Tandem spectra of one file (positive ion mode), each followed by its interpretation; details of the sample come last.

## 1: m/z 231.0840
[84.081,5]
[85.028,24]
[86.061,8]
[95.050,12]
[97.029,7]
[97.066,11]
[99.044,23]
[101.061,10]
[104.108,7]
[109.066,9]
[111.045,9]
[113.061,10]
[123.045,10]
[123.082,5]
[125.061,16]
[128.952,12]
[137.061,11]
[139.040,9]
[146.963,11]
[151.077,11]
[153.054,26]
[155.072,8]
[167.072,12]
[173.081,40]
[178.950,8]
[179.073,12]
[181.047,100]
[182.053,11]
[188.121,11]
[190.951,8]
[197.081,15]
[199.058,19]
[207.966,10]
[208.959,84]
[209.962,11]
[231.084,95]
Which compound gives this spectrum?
Ion formula probably C8H16NaO6+. This spectrum alone may not be enough to confirm it. (p = 0.67). tR 28 s.
Peak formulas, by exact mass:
- 85.028 = C4H5O2+ loss of C4H11NaO4
- 95.050 = C6H7O+ loss of C2H9NaO5
- 97.029 = C5H5O2+ loss of C3H11NaO4
- 97.066 = C6H9O+ loss of C2H7NaO5
- 99.044 = C5H7O2+ loss of C3H9NaO4
- 101.061 = C5H9O2+ loss of C3H7NaO4
- 109.066 = C7H9O+ loss of CH7NaO5
- 111.045 = C6H7O2+ loss of C2H9NaO4
- 113.061 = C6H9O2+ loss of C2H7NaO4
- 123.045 = C7H7O2+ loss of CH9NaO4
- 125.061 = C7H9O2+ loss of CH7NaO4
- 153.054 = C8H9O3+ loss of H7NaO3
- 173.081 = C8H13O4+ loss of H3NaO2
- 199.058 = C7H12NaO5+ loss of CH4O
- 231.084 = C8H16NaO6+ (precursor)

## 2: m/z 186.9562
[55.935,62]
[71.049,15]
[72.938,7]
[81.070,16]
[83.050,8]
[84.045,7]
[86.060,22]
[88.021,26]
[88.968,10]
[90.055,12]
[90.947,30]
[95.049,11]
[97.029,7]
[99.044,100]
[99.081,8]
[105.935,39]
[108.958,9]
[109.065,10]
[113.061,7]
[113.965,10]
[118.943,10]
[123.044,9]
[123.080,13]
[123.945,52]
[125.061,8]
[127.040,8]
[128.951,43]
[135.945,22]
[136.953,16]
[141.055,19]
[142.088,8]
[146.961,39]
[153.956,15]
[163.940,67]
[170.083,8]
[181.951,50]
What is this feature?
Probably not a sample metabolite as such: iron adduct ion, FeC4H5NO4+. (p = 0.91). tR 30 s.

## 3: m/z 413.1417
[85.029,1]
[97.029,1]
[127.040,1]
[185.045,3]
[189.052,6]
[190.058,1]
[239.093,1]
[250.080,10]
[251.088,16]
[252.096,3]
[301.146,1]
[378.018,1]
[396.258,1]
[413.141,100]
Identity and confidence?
[M+Na]+ of C17H26O10; a weak lead is COc1cc(CC(O)CO)cc(OC)c1OC1OC(CO)C(O)C(O)C1O or something close to it. (p = 0.61). tR 36 s.
Structure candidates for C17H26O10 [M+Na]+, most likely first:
- COc1cc(CC(O)CO)cc(OC)c1OC1OC(CO)C(O)C(O)C1O 0.61
- other 0.39
Peak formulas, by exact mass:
- 97.029 = C5H5O2+
- 185.045 = C8H9O5+
- 189.052 = C9H10NaO3+
- 239.093 = C12H15O5+ loss of C5H11NaO5
- 251.088 = C11H16NaO5+ loss of C6H10O5
- 413.141 = C17H26NaO10+ (precursor)

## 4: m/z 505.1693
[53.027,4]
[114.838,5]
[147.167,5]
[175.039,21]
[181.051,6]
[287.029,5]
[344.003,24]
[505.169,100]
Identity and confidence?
Ion formula probably C23H30NaO11+. A better scan would help confirm this. tR 38 s.

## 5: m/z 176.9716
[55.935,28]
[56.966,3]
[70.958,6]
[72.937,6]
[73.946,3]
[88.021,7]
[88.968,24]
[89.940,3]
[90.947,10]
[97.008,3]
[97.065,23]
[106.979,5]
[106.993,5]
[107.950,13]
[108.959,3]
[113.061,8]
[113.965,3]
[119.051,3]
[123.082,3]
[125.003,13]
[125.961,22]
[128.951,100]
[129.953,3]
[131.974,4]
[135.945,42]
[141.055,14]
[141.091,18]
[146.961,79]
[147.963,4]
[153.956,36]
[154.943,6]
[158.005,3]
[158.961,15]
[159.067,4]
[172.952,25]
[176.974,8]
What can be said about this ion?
Likely inorganic or metal-containing ion. (p = 0.80). tR 39 s.

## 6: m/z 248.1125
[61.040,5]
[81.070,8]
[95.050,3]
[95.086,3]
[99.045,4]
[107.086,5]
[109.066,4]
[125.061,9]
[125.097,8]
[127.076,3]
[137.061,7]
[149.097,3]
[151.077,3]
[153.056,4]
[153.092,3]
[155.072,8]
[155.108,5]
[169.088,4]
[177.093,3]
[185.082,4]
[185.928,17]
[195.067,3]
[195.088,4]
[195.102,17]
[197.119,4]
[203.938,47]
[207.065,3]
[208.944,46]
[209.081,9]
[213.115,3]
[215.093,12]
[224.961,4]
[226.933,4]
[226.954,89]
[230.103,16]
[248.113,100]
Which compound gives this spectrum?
Mass differences fit H2O to 230.103. Fragments with one fitting formula: 109.066 C7H9O+, 107.086 C8H11+, 81.070 C6H9+. tR 39 s.

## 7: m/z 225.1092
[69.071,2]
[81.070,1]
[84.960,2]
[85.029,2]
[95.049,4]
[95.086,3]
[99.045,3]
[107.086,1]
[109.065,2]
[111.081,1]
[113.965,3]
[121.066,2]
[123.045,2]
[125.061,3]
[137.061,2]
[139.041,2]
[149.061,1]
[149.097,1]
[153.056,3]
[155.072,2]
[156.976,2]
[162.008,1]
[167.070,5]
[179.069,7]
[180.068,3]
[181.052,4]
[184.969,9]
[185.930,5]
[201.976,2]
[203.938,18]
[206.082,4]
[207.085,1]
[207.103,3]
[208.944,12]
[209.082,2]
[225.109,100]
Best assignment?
Likely formula C10H18O4 ([M+Na]+, ion C10H18NaO4+). tR 40 s.

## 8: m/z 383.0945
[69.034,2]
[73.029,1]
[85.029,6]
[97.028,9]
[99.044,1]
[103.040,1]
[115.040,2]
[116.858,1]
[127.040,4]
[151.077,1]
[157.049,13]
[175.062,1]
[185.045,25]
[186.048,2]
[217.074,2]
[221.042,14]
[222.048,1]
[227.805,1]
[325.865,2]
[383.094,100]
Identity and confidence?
Ion formula probably C15H20NaO10+. (p = 0.69). tR 40 s.
Peak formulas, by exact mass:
- 69.034 = C4H5O+
- 73.029 = C3H5O2+
- 85.029 = C4H5O2+
- 97.028 = C5H5O2+
- 99.044 = C5H7O2+
- 103.040 = C4H7O3+
- 115.040 = C5H7O3+
- 127.040 = C6H7O3+
- 157.049 = C7H9O4+
- 185.045 = C8H9O5+ loss of C7H11NaO5
- 221.042 = C9H10NaO5+ loss of C6H10O5
- 383.094 = C15H20NaO10+ (precursor)

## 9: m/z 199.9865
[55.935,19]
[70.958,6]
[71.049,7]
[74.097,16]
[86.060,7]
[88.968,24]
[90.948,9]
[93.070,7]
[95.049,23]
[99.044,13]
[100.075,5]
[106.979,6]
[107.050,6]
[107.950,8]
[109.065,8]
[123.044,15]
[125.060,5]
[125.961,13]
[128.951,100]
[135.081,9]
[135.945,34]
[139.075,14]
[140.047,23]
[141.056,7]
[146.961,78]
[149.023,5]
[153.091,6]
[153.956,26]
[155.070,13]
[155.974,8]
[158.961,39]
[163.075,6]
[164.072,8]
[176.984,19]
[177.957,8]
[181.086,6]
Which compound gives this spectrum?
Likely inorganic or metal-containing ion. (p = 0.80). tR 41 s.

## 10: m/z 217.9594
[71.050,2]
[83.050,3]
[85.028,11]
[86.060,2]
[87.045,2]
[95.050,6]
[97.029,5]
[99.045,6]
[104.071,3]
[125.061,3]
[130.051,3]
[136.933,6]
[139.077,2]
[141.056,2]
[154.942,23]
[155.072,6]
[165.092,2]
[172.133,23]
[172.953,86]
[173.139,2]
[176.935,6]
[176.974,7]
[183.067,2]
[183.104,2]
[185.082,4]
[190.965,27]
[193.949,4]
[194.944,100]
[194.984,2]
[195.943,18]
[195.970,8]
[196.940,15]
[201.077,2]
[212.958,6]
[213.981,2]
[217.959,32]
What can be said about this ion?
Probably not a sample metabolite as such: iron adduct ion, FeC8H6N2S+. (p = 0.87). tR 41 s.

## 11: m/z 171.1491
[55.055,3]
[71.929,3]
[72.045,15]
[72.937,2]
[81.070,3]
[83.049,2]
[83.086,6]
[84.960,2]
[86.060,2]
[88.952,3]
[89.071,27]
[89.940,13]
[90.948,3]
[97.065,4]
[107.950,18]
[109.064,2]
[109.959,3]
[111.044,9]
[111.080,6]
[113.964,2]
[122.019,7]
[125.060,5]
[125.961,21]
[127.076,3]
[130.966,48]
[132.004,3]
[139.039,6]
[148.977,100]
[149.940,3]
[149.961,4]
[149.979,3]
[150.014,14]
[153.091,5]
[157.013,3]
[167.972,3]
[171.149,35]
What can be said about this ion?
Ion formula probably C9H19N2O+. Some main peaks are unassigned, so the spectrum may be mixed. tR 41 s.

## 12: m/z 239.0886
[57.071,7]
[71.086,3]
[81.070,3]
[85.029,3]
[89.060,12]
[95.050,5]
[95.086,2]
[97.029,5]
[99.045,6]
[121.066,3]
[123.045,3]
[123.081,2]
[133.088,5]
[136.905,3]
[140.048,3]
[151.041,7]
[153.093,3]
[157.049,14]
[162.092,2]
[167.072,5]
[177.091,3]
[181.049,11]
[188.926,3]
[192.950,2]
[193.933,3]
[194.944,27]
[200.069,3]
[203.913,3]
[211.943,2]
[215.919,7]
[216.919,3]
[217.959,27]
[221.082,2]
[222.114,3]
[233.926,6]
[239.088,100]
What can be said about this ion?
Ion formula probably C10H16NaO5+. A better scan would help confirm this. tR 43 s.

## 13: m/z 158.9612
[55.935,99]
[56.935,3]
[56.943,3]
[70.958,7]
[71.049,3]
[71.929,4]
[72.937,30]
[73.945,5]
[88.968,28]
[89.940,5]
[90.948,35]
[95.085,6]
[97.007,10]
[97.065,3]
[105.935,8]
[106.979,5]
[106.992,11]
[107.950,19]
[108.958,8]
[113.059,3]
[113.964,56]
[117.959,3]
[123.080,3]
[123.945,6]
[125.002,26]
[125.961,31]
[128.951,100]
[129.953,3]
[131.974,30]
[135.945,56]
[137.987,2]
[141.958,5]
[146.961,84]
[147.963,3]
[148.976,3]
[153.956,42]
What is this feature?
Likely inorganic or metal-containing ion. (p = 0.80). tR 43 s.

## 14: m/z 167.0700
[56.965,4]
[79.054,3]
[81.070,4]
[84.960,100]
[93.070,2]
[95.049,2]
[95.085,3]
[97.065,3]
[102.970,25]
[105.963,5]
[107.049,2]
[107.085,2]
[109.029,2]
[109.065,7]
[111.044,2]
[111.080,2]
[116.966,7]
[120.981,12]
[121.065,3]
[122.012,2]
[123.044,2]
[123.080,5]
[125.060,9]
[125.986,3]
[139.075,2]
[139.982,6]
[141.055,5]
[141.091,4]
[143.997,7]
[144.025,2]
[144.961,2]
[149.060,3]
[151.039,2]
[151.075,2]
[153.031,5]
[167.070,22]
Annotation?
The ion is C9H11O3+. Some main peaks are unassigned, so the spectrum may be mixed. tR 43 s.

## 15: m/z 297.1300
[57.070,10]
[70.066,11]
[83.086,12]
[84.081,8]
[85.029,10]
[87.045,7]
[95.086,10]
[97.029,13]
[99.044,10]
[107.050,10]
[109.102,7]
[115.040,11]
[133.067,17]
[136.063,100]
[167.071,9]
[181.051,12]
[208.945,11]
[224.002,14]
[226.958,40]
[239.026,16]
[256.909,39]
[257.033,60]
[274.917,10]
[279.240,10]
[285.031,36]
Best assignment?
Fragments with one fitting formula: 109.102 C8H13+, 95.086 C7H11+, 87.045 C4H7O2+, 85.029 C4H5O2+, 84.081 C5H10N+, 83.086 C6H11+, 70.066 C4H8N+, 57.070 C4H9+. tR 44 s.

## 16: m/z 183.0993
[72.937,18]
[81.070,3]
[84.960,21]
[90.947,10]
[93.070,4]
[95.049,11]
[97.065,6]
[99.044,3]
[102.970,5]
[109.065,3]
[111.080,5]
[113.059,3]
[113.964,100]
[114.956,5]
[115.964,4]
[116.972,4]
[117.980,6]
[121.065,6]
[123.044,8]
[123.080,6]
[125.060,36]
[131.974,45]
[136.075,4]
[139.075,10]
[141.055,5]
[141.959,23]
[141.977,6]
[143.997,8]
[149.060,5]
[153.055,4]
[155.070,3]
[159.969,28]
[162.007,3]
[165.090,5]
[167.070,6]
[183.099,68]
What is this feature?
Likely inorganic or metal-containing ion. (p = 0.80). tR 44 s.

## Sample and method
Organism or sample type: Homo sapiens
Instrument: Q Exactive
Preparation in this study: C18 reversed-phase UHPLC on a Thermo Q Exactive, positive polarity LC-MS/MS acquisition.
Method: C18 RP-UHPLC, positive mode, Q Exactive
Material: feces
Dataset: ONR HumanStudy
Accession: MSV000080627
